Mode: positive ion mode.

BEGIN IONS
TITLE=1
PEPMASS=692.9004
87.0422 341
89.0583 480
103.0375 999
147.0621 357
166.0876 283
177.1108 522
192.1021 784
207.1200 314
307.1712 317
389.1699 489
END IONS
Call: Unassigned. It comes off at 3.7 min.

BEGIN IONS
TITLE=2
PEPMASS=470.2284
89.0587 176
103.0376 234 C4H7O3+
133.0857 236
155.0985 163
156.0766 158 C6H10N3O2+
177.1134 178
345.1455 999 C23H21O3+
346.1463 202
468.3072 503
470.2271 363 C25H32N3O6+ precursor
END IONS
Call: Tentative composition C25H32N3O6+. Another ion of the same compound would help confirm this. Confidence 0.71. It comes off at 3.7 min.

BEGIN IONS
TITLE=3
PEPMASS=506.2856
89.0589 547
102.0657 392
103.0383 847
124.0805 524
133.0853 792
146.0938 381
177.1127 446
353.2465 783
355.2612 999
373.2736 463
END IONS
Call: Low-mass fragments fit 103.0383 C4H7O3+, 89.0589 C4H9O2+. Possible markers: 89.0589 (polyethylene glycol unit). It comes off at 3.8 min.

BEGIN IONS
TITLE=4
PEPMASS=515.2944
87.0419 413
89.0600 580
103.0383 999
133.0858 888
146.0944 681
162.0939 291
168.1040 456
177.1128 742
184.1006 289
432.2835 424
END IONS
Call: Low-mass fragments fit 133.0858 C6H13O3+, 103.0383 C4H7O3+, 89.0600 C4H9O2+. Possible markers: 133.0858 (polyethylene glycol unit), 89.0600 (polyethylene glycol unit). It comes off at 3.9 min.

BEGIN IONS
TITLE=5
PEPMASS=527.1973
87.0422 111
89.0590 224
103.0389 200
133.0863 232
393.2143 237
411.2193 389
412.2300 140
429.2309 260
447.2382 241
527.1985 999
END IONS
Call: Mass differences fit SO3 to 447.2382. Low-mass fragments fit 133.0863 C6H13O3+, 103.0389 C4H7O3+, 89.0590 C4H9O2+. Possible markers: 133.0863 (polyethylene glycol unit), 89.0590 (polyethylene glycol unit). It comes off at 3.9 min.

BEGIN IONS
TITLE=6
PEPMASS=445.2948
109.1016 360 C8H13+
121.0651 227 C8H9O+
147.0807 468 C10H11O+
161.0961 368 C11H13O+
173.0962 349 C12H13O+
391.2637 199 C27H35O2+
409.2727 446 C27H37O3+
427.2827 343 C27H39O4+
428.3147 999
429.3190 294
END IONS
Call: The ion is C27H41O5+. Confidence 0.95. It comes off at 4.0 min.

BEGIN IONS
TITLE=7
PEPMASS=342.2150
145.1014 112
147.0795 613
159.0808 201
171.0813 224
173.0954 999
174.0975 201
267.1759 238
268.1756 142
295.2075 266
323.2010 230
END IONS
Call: Tentative composition C22H29O3+. The selected precursor is its M+1 isotope peak. Confidence 0.89. It comes off at 4.2 min.

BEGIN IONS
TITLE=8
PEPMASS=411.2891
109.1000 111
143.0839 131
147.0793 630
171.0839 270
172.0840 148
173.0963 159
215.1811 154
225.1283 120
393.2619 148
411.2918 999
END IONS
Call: Low-mass fragments fit 109.1000 C8H13+. It comes off at 4.2 min.

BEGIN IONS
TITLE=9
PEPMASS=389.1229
183.0261 78
211.0228 66 C9H7O6+
245.0449 43
287.0511 38
341.0623 59 C18H13O7+
344.0569 90
359.0749 640 C18H15O8+
360.0866 75
374.0984 207 C19H18O8+•
389.1229 999 C20H21O8+ precursor
END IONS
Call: C20H21O8+; most likely C20H20O8 as [M+H]+. No structure assigned. A better scan would help confirm this. Confidence 0.78. It comes off at 4.3 min.

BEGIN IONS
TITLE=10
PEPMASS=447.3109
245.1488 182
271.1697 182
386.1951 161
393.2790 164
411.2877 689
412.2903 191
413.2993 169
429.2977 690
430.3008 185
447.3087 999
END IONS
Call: C27H43O5+; most likely C27H42O5 as [M+H]+. No structure assigned. It comes off at 4.3 min.

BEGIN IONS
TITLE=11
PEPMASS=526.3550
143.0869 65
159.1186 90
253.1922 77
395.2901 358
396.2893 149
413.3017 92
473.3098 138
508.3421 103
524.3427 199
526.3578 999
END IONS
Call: Mass differences fit H2O to 508.3421. It comes off at 4.4 min.

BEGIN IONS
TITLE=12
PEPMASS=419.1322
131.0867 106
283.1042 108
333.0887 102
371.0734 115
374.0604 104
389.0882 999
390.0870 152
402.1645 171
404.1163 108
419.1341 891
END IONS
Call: Tentative composition C21H23O9+. It comes off at 4.4 min.

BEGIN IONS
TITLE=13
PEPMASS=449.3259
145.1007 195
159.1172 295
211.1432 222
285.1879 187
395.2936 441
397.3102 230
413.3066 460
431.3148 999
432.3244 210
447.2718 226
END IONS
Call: The ion is C27H45O5+. It comes off at 4.5 min.

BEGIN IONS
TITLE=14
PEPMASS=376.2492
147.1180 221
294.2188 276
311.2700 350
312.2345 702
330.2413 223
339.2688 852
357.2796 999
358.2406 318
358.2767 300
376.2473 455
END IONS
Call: Tentative composition C22H34NO4+. Some main peaks are unassigned, so the spectrum may be mixed. It comes off at 4.5 min.

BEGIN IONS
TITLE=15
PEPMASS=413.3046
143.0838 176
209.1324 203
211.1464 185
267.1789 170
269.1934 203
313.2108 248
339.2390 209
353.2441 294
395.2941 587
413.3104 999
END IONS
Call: Mass differences fit H2O to 395.2941. It comes off at 4.5 min.

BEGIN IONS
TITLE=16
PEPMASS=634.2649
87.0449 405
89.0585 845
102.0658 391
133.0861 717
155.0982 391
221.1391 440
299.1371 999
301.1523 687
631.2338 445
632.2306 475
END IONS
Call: Low-mass fragments fit 133.0861 C6H13O3+, 89.0585 C4H9O2+. Possible markers: 133.0861 (polyethylene glycol unit), 89.0585 (polyethylene glycol unit). It comes off at 4.6 min.

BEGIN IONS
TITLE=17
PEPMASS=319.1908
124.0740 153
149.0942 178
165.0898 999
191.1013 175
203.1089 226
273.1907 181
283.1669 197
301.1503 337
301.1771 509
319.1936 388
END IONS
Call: The ion is C19H27O4+. Some main peaks are unassigned, so the spectrum may be mixed. It comes off at 4.6 min.

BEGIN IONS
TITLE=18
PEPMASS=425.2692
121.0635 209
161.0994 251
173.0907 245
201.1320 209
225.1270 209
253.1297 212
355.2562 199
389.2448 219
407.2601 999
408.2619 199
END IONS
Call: Tentative composition C27H37O4+. Some main peaks are unassigned, so the spectrum may be mixed. It comes off at 4.7 min.

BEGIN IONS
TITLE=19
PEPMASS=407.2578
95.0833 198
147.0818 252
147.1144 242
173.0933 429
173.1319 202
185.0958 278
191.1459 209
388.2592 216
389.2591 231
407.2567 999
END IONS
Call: Tentative composition C27H35O3+. A better scan would help confirm this. It comes off at 4.7 min.

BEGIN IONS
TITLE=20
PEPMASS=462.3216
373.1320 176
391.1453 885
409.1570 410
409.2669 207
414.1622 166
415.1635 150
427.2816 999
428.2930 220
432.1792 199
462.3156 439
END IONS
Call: Tentative composition C27H44NO5+. Some main peaks are unassigned, so the spectrum may be mixed. It comes off at 5.1 min.

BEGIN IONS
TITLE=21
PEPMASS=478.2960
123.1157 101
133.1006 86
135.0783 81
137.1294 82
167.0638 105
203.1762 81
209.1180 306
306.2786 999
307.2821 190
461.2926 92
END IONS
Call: Low-mass fragments fit 133.1006 C10H13+, 123.1157 C9H15+. It comes off at 5.1 min.

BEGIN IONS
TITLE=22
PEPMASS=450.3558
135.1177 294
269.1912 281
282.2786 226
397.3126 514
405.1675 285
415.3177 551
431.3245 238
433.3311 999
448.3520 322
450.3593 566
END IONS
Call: Mass differences fit H2O + NH3 to 415.3177. It comes off at 5.2 min.

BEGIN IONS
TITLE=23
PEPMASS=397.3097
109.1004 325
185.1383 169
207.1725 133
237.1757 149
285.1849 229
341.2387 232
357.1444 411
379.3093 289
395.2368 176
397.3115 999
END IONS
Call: Low-mass fragments fit 109.1004 C8H13+. It comes off at 5.2 min.

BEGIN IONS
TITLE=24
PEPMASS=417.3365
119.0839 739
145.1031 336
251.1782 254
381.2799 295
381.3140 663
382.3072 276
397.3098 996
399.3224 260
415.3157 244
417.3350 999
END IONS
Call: The ion is C27H45O3+. Some main peaks are unassigned, so the spectrum may be mixed. It comes off at 5.3 min.

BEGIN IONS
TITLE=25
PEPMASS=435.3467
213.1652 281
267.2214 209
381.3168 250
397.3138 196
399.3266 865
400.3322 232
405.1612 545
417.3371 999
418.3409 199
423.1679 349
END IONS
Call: Tentative composition C27H47O4+. It comes off at 5.5 min.

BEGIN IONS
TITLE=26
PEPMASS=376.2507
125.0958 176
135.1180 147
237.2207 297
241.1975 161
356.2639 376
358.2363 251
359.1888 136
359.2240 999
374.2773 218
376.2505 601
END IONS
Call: Mass differences fit NH3 to 359.2240. Low-mass fragments fit 125.0958 C8H13O+. It comes off at 5.5 min.

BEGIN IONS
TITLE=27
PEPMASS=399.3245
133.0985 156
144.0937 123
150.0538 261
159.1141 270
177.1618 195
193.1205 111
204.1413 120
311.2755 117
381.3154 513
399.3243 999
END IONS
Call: Tentative composition C27H43O2+. It comes off at 5.5 min.

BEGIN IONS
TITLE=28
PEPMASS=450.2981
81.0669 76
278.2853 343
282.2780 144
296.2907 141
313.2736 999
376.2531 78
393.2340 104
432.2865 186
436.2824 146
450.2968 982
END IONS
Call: Tentative composition C29H40NO3+. A better scan would help confirm this. It comes off at 5.8 min.

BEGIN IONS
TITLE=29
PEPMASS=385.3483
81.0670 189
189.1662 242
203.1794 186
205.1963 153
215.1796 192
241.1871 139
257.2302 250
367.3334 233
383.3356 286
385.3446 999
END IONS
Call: The ion is C27H45O+. A better scan would help confirm this. It comes off at 6.5 min.

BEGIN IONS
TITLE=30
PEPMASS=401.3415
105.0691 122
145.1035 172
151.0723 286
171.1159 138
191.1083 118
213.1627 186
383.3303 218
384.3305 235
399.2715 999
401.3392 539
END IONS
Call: C27H45O2+; most likely C27H44O2 as [M+H]+. No structure assigned. Some main peaks are unassigned, so the spectrum may be mixed. It comes off at 6.6 min.

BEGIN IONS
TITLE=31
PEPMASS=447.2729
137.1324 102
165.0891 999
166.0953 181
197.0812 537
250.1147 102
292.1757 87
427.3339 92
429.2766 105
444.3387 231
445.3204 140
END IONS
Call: Low-mass fragments fit 137.1324 C10H17+. It comes off at 6.7 min.

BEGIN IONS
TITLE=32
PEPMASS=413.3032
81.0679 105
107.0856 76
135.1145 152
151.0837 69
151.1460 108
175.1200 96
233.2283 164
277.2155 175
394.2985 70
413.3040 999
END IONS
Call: Tentative composition C27H41O3+. It comes off at 6.8 min.

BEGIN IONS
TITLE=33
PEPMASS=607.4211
165.0907 999 C10H13O2+
166.0933 163
431.3854 428 C29H51O2+
432.3953 128 C29H52O2+•
433.3865 46 C25H53O5+
603.4131 47
604.4173 422
605.3730 85
605.4113 131
END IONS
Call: C35H59O8+; most likely C35H58O8 as [M+H]+. No structure assigned. Class: Prenol lipids. Confidence 0.74. It comes off at 7.0 min.
Chance of each structure for C35H58O8 [M+H]+: Cc1c(C)c2c(c(C)c1OC1OC(C(=O)O)C(O)C(O)C1O)CCC(C)(CCCC(C)CCCC(C)CCCC(C)C)O2 (in silico) (20%); other (80%)

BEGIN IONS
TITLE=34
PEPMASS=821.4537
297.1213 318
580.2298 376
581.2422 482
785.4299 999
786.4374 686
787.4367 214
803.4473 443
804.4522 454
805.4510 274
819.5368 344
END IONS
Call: Mass differences fit 2 H2O to 785.4299. It comes off at 7.0 min.

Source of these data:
Organism or sample type: Homo sapiens
Instrument: maXis impact HD
Study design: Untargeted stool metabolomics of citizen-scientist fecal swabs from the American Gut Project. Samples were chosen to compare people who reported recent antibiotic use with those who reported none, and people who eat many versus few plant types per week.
Material: stool (fecal swab)
Method: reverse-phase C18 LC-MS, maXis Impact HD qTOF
Extract: 90% ethanol-water
Dataset: American Gut Phase 1 - Metabolomics
Keywords: human, stool, fecal, metabolome
Accession: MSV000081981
